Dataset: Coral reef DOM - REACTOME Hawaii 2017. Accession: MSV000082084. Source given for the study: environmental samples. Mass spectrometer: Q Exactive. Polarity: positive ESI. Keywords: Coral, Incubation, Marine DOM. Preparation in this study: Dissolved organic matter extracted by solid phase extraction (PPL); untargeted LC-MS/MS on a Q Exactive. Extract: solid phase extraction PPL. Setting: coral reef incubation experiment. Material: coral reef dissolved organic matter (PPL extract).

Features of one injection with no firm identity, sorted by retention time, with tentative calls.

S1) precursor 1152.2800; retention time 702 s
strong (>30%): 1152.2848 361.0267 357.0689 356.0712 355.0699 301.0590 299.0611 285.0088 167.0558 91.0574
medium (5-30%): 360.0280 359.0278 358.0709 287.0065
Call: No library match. No confident formula.

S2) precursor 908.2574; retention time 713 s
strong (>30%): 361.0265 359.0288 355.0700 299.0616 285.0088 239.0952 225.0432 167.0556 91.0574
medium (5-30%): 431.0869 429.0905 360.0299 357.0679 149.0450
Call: Reads as siloxane background ion.

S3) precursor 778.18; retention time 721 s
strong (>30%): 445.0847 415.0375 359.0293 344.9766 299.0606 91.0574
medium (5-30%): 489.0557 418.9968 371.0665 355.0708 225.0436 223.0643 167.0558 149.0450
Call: Reads as siloxane background ion.

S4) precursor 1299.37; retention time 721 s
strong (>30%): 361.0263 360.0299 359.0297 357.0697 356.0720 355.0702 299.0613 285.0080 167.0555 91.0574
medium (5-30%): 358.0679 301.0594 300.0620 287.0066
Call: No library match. No confident formula.

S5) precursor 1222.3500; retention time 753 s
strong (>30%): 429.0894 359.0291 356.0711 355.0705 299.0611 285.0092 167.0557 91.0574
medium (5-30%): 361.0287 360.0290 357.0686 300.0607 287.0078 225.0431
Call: Reads as siloxane background ion.

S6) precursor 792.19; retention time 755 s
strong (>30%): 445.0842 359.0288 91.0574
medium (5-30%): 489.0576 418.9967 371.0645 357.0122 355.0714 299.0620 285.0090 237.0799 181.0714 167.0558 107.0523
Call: Reads as siloxane background ion.

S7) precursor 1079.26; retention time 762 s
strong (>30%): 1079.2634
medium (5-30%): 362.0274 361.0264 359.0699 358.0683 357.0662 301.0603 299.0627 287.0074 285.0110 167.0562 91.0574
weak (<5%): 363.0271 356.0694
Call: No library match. No confident formula.

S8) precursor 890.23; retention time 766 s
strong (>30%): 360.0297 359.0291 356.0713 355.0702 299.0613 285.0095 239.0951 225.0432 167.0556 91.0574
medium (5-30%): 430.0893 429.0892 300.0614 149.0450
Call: Reads as siloxane background ion.

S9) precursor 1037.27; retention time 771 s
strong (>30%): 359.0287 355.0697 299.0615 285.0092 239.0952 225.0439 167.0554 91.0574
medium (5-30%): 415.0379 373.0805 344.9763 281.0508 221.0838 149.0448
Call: Reads as siloxane background ion.

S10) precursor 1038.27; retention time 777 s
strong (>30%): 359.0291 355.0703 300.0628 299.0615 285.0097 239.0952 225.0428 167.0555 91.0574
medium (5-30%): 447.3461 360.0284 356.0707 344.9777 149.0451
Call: Reads as siloxane background ion.

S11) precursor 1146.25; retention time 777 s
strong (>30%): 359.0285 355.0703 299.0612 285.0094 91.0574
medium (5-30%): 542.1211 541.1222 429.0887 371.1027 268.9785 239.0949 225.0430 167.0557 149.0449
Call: Reads as siloxane background ion.

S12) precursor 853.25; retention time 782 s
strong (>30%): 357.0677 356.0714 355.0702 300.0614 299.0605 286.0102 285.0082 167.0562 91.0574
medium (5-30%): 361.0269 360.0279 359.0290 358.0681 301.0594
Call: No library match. No confident formula.

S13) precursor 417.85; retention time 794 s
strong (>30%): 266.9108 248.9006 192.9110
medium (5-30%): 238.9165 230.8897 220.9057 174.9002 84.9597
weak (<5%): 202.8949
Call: Reads as inorganic or metal-containing ion.

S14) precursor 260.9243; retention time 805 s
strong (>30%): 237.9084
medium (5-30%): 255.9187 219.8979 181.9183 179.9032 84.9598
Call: Reads as inorganic or metal-containing ion.

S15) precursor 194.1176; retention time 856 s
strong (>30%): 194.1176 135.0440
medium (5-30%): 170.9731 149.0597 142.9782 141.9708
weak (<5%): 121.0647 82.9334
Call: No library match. No confident formula. Low-mass fragments fit 121.0647 C8H9O+.
